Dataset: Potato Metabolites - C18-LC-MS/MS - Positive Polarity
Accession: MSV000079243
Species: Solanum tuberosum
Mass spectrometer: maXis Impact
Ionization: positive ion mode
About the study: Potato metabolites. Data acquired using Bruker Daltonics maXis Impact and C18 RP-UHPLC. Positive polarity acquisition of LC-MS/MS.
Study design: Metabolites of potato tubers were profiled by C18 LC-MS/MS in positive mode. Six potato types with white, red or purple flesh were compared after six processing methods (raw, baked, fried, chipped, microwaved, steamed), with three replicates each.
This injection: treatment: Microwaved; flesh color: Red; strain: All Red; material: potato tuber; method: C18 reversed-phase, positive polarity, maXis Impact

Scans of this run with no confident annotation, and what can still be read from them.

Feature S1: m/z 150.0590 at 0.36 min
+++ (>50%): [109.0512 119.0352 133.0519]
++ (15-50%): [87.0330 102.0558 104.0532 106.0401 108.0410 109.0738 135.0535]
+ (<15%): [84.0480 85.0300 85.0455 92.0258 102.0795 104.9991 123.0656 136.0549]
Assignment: Tentative composition C5H12NO2S+. A better scan would help confirm this. Much of the strong signal is not assigned to this ion.

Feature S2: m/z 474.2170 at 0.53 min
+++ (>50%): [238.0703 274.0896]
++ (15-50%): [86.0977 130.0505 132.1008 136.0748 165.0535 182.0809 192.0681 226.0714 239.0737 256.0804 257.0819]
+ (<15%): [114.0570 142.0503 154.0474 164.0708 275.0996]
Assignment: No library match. Formula: undetermined. By mass alone: 142.0503 C6H8NO3+, 130.0505 C5H8NO3+.

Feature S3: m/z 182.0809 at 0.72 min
+++ (>50%): [91.0564 119.0498 [C8H7O+ (loss of CH5NO2)] 123.0442 [C7H7O2+ (loss of C2H5NO)]]
++ (15-50%): [95.0498 [C6H7O+ from *c1ccc(O)cc1] 107.0504 136.0754 [C8H10NO+ tyrosine immonium]]
+ (<15%): [84.1037 92.0587 97.0590 103.0521 109.0645 [C7H9O+ from *Cc1ccc(O)cc1] 116.9675 118.0641 [C8H8N+ (loss of CH2O2 + H2O)] 120.0509 122.0734 124.0509 135.0624 147.0413]
Assignment: Likely Tyrosine, NC(Cc1ccc(O)cc1)C(=O)O (C9H11NO3, [M+H]+). Class: Carboxylic acids and derivatives.
Possible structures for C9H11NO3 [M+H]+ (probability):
86% Tyrosine, NC(Cc1ccc(O)cc1)C(=O)O
14% other

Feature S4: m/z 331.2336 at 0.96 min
+++ (>50%): [129.1024]
++ (15-50%): [84.0822 201.1225 [C9H17N2O3+] 218.1494 [C9H20N3O3+]]
+ (<15%): [86.0977 101.1086 111.0923 112.0766 127.0847 130.0877 130.1030 147.1115 184.0974 202.1246 219.1522 225.1576 242.1839 260.1956]
Assignment: [M+H]+ of C15H30N4O4; a weak lead is Lys-Leu-Ala, CC(C)CC(NC(=O)C(N)CCCCN)C(=O)NC(C)C(=O)O or something close to it.

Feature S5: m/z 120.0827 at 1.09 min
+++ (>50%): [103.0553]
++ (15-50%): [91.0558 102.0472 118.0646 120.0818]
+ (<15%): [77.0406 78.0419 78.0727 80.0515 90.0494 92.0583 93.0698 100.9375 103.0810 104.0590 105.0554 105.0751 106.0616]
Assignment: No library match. Formula: undetermined. Losses from the precursor: NH3 to 103.0553. By mass alone: 103.0553 C8H7+.

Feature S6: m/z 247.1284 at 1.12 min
+++ (>50%): [120.0811]
++ (15-50%): [103.0552 [C8H7+] 120.1095 166.0837 184.0975 [C9H14NO3+ (loss of CH5NO2)]]
+ (<15%): [84.0435 [C4H6NO+] 102.0542 [C4H8NO2+] 107.0498 [C7H7O+] 107.0666 110.0977 116.0511 130.0506 [C5H8NO3+] 138.0935 139.0986 154.0794 156.1016 [C8H14NO2+ (loss of C2H5NO3)] 204.0334 230.1021 [C10H16NO5+ (loss of NH3)]]
Assignment: Tentative composition C10H19N2O5+. Class: Carboxylic acids and derivatives.
Possible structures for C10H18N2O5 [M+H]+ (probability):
14% gamma-glutamylvaline, CC(C)C(NC(=O)CCC(N)C(=O)O)C(=O)O
10% 2-amino-5-[[(1S)-1-carboxybutyl]amino]-5-oxopentanoic acid, CCCC(NC(=O)CCC(N)C(=O)O)C(=O)O
76% other

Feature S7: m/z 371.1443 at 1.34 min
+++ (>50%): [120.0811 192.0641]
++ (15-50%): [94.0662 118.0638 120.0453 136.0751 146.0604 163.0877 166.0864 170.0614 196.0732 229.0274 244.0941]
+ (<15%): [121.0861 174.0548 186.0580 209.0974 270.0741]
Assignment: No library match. Formula: undetermined. By mass alone: 94.0662 C6H8N+.

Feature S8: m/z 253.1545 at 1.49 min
+++ (>50%): [123.0443 [C7H7O2+ from *Cc1ccc(O)c(O)c1]]
++ (15-50%): [165.0538 [C9H9O3+ from *C(=O)CCc1ccc(O)c(O)c1] 236.1273 [C13H18NO3+ (loss of NH3)]]
+ (<15%): [124.0473 137.0600 [C8H9O2+ from *CCc1ccc(O)c(O)c1] 166.0587 237.1313 253.1559 [precursor]]
Assignment: Likely N-(4-aminobutyl)-3-(3,4-dihydroxyphenyl)propanimidic acid, NCCCCNC(=O)CCc1ccc(O)c(O)c1 (C13H20N2O3, [M+H]+).
Possible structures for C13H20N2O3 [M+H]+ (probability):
73% N-(4-aminobutyl)-3-(3,4-dihydroxyphenyl)propanimidic acid, NCCCCNC(=O)CCc1ccc(O)c(O)c1
27% other

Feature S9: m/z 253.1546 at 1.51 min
+++ (>50%): [123.0445 [C7H7O2+ from *Cc1ccc(O)c(O)c1]]
++ (15-50%): [165.0541 [C9H9O3+ from *C(=O)CCc1ccc(O)c(O)c1] 236.1278 [C13H18NO3+ (loss of NH3)]]
+ (<15%): [124.0474 137.0604 [C8H9O2+ from *CCc1ccc(O)c(O)c1] 237.1306 253.1522 [precursor]]
Assignment: Likely N-(4-aminobutyl)-3-(3,4-dihydroxyphenyl)propanimidic acid, NCCCCNC(=O)CCc1ccc(O)c(O)c1 (C13H20N2O3, [M+H]+). Class: Phenols.
Possible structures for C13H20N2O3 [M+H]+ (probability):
73% N-(4-aminobutyl)-3-(3,4-dihydroxyphenyl)propanimidic acid, NCCCCNC(=O)CCc1ccc(O)c(O)c1
27% other

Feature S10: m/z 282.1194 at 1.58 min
+++ (>50%): [150.0772 [C6H8N5+]]
++ (15-50%): [87.0540 99.0487 107.0584 110.0715 [C5H8N3+] 133.0504 152.0550 175.9279 186.9787]
+ (<15%): [134.0702 [C7H8N3+] 135.0251 144.0238 151.0831 152.1334 153.1160 170.9772 195.1119 [C10H15N2O2+ (loss of CHN3O2)] 196.1270]
Assignment: Tentative composition C11H16N5O4+.

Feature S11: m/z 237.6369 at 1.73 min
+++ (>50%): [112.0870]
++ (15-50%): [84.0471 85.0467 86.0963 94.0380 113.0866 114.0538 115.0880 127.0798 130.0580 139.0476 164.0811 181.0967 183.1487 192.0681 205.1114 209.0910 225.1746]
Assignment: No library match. Formula: undetermined.

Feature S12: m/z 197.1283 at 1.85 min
+++ (>50%): [120.0802]
++ (15-50%): [84.0795 103.0559 130.0851]
+ (<15%): [77.0425 91.0547 [C7H7+] 93.0737 93.0994 95.0510 97.0288 [C5H5O2+] 101.0214 102.0483 104.0594 118.0660 [C8H8N+ (loss of C2H9NO2)] 121.0953 138.9603 146.0640 147.1185]
Assignment: Tentative composition C10H17N2O2+. A better scan would help confirm this.

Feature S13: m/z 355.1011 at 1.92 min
+++ (>50%): [163.0395 [C9H7O3+]]
++ (15-50%): [117.0349 145.0275 [C9H5O2+]]
+ (<15%): [84.0836 111.0440 [C6H7O2+] 121.0277 [C7H5O2+] 135.0423 136.0609 139.0400 [C7H7O3+] 144.1014 157.0958 164.0408 165.0461 181.1108 182.0674 195.1175 196.0975 246.1088]
Assignment: C16H19O9+; most likely C16H18O9 as [M+H]+. No structure assigned.

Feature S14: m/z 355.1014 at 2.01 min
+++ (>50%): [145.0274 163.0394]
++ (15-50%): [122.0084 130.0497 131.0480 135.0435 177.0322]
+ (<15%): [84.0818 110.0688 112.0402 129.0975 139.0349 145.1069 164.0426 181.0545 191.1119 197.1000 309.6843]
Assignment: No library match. Ranked ion formulas (unconfirmed): C10H20N4O8P+ (score 0.09, explains 78%). By mass alone: 130.0497 C5H8NO3+, 112.0402 C5H6NO2+, 84.0818 C5H10N+.

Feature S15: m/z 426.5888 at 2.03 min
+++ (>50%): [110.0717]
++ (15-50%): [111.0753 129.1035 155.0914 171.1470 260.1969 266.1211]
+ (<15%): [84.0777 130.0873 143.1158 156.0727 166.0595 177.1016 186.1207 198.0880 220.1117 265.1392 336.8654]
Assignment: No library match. Formula: undetermined. By mass alone: 130.0873 C6H12NO2+.

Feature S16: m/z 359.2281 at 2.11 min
+++ (>50%): [130.0495 [C5H8NO3+] 147.0763 [C5H11N2O3+]]
++ (15-50%): [86.0984 185.1656 [C10H21N2O+] 260.1602 [C11H22N3O4+ (loss of C5H9NO)]]
+ (<15%): [84.0452 [C4H6NO+] 101.0704 [C4H9N2O+] 110.0720 [C5H8N3+] 112.0508 114.0890 129.1034 131.1173 [C6H15N2O+] 148.0772 186.1672 213.1582 [C11H21N2O2+] 226.1092 243.1346 [C11H19N2O4+] 261.1636]
Assignment: [M+H]+ of C16H30N4O5; a weak lead is Val-Ile-Gln, CCC(C)C(NC(=O)C(N)C(C)C)C(=O)NC(CCC(N)=O)C(=O)O or something close to it. Class: Polypeptides.
Possible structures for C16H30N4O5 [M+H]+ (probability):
30% Val-Leu-Gln, CC(C)CC(NC(=O)C(N)C(C)C)C(=O)NC(CCC(N)=O)C(=O)O
11% Val-Ile-Gln, CCC(C)C(NC(=O)C(N)C(C)C)C(=O)NC(CCC(N)=O)C(=O)O
59% other

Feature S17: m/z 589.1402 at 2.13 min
+++ (>50%): [97.0299 152.0559]
++ (15-50%): [112.0504 [C4H6N3O+]]
+ (<15%): [97.0559 112.0837 135.0325 153.0582 163.0444 181.0486 182.0511 193.0488 208.0670 213.0148 226.0815 309.0345 327.0464 478.0964 479.0965]
Assignment: [M+H]+ of C19H25N8O12P; a weak lead is Nc1ccn(C2OC(COP(=O)(O)OC3C(CO)OC(n4cnc5c(=O)[nH]c(N)nc54)C3O)C(O)C2O)c(=O)n1 or something close to it.
Possible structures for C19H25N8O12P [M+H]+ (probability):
14% Nc1ccn(C2OC(COP(=O)(O)OC3C(CO)OC(n4cnc5c(=O)[nH]c(N)nc54)C3O)C(O)C2O)c(=O)n1
12% N=c1ccn(C2OC(CO)C(O)C2OP(=O)(O)OCC2OC(n3cnc4c(O)nc(=N)[nH]c43)C(O)C2O)c(O)n1
6% Nc1ccn(C2OC(CO)C(OP(=O)(O)OCC3OC(n4cnc5c(=O)[nH]c(N)nc54)C(O)C3O)C2O)c(=O)n1
68% other

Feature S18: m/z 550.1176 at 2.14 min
+++ (>50%): [112.0510 [C4H6N3O+]]
++ (15-50%): [97.0312 227.0653 [C9H11N2O5+]]
+ (<15%): [94.0380 95.0289 95.0472 110.0665 112.0810 113.0374 113.0497 119.0759 163.0370 171.1490 [C9H19N2O+] 181.0494 264.0710 407.7585 426.9286 518.2744]
Assignment: Tentative composition C18H25N5O13P+.
Possible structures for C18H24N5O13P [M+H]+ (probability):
32% Nc1ccn(C2OC(CO)C(OP(=O)(O)OCC3OC(n4ccc(=O)[nH]c4=O)C(O)C3O)C2O)c(=O)n1
7% Nc1ccn(C2OC(COP(=O)(O)OC3C(CO)OC(n4ccc(=O)[nH]c4=O)C3O)C(O)C2O)c(=O)n1
6% Nc1ccn(C2OC(COP(=O)(O)OC3C(O)C(CO)OC3n3ccc(=O)[nH]c3=O)C(O)C2O)c(=O)n1
4% Nc1ccn(C2OC(CO)C(C(OP(=O)(O)O)C3OC(n4ccc(=O)[nH]c4=O)C(O)C3O)C2O)c(=O)n1
3% Nc1ccn(C2OC(CC3(CO)OC(n4ccc(=O)[nH]c4=O)C(O)C3OP(=O)(O)O)C(O)C2O)c(=O)n1
48% other

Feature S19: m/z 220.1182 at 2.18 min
+++ (>50%): [98.0251 124.0757 [C7H10NO+ (loss of C2H8O4)]]
++ (15-50%): [90.0568 95.0496 [C6H7O+] 113.0593 [C6H9O2+] 142.0847 184.0962 [C9H14NO3+ (loss of 2 H2O)] 202.1069 [C9H16NO4+ (loss of H2O)]]
+ (<15%): [78.0376 85.0641 [C5H9O+] 96.0823 103.0794 110.0710 112.0742 125.0801 138.0890 160.1006 185.0930]
Assignment: [M+H]+ of C9H17NO5; best candidate, uncertain: pantothenic acid, CC(C)(CO)C(O)C(=O)NCCC(=O)O. A better scan would help confirm this.
Possible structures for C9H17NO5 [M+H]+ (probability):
54% pantothenic acid, CC(C)(CO)C(O)C(=O)NCCC(=O)O
3% 3-[(2,4-dihydroxy-4-methylpentanoyl)amino]propanoic acid, CC(C)(O)CC(O)C(=O)NCCC(=O)O
43% other

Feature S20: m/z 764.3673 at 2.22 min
+++ (>50%): [129.1024 258.1418 [C6H20N5O6+] 561.2871 [C23H41N6O10+] 622.0292 746.3585 [C31H52N7O14+ (loss of H2O)] 764.3616 [precursor]]
++ (15-50%): [136.0618 [C5H6N5+] 138.0540 168.0652 [C8H10NO3+] 289.1878 [C12H25N4O4+] 301.1447 329.1281 401.2081 418.2281 472.2379 562.2923 586.2715 747.3492]
Assignment: [M+H]+ of C31H53N7O15; a weak lead is CC(=O)NC1C(O)OC(CO)C(O)C1OC(C)C(=O)NC(C)C(=O)NC(CCC(=O)NC(CCCCN)C(=O)NC(C)C(=O)NC(C)C(=O)O)C(=O)O or something close to it. Class: Polypeptides.
Possible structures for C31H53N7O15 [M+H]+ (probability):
58% CC(=O)NC1C(O)OC(CO)C(O)C1OC(C)C(=O)NC(C)C(=O)NC(CCC(=O)NC(CCCCN)C(=O)NC(C)C(=O)NC(C)C(=O)O)C(=O)O
42% other

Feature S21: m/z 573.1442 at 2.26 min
+++ (>50%): [136.0616 [C5H6N5+]]
++ (15-50%): [97.0297 462.1009]
+ (<15%): [98.0330 112.0514 137.0638 181.0483 193.0501 213.0134 226.0808 250.0919 251.0937 268.1013 309.0360 463.1054]
Assignment: [M+H]+ of C19H25N8O11P; a weak lead is Nc1ccn(C2OC(CO)C(O)C2OP(=O)(O)OCC2OC(n3cnc4c(N)ncnc43)C(O)C2O)c(=O)n1 or something close to it. Class: Pyrimidine nucleotides.
Possible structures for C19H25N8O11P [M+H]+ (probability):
17% Nc1ccn(C2OC(COP(=O)(O)OC3C(CO)OC(n4cnc5c(N)ncnc54)C3O)C(O)C2O)c(=O)n1
15% Nc1ccn(C2OC(COP(=O)(O)OC3C(O)C(CO)OC3n3cnc4c(N)ncnc43)C(O)C2O)c(=O)n1
13% Nc1ccn(C2OC(CO)C(O)C2OP(=O)(O)OCC2OC(n3cnc4c(N)ncnc43)C(O)C2O)c(=O)n1
5% CpA, Nc1ccn(C2OC(CO)C(OP(=O)(O)OCC3OC(n4cnc5c(N)ncnc54)C(O)C3O)C2O)c(=O)n1
50% other

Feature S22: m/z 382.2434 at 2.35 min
+++ (>50%): [110.0714 [C5H8N3+] 156.0762 [C6H10N3O2+]]
++ (15-50%): [269.1610 [C12H21N4O3+]]
+ (<15%): [55.0370 86.0982 87.0984 95.0667 102.0562 136.0755 [C8H10NO+] 166.0578 173.0872 177.0637 190.1391 199.0628 199.1794 231.1000 251.1489 [C12H19N4O2+] 364.2400]
Assignment: [M+H]+ of C18H31N5O4; a weak lead is CCC(C)C(NC(=O)C(N)CC(C)C)C(=O)NC(Cc1cnc[nH]1)C(=O)O or something close to it. A better scan would help confirm this.

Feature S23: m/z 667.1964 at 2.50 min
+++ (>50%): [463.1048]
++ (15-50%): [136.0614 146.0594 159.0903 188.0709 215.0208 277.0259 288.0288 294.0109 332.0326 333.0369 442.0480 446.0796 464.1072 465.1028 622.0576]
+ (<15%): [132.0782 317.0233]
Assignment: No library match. Ranked ion formulas (unconfirmed): C29H35N2O16+ (score 0.08, explains 92%).

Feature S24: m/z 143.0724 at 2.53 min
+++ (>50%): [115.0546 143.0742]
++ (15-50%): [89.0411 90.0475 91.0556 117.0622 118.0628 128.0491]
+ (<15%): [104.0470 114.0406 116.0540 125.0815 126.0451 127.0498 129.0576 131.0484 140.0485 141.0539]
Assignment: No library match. Formula: undetermined. Losses from the precursor: 3 H2O to 89.0411. By mass alone: 128.0491 C9H6N+, 115.0546 C9H7+.

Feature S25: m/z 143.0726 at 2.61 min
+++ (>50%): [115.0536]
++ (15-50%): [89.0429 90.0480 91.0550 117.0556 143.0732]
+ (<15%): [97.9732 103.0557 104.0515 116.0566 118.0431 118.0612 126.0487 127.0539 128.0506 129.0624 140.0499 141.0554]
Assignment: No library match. Formula: undetermined. By mass alone: 141.0554 C7H9O3+, 128.0506 C9H6N+, 127.0539 C10H7+, 115.0536 C9H7+, 91.0550 C7H7+. Commonly read as 91.0550 (benzyl or tropylium), though other structures fit.
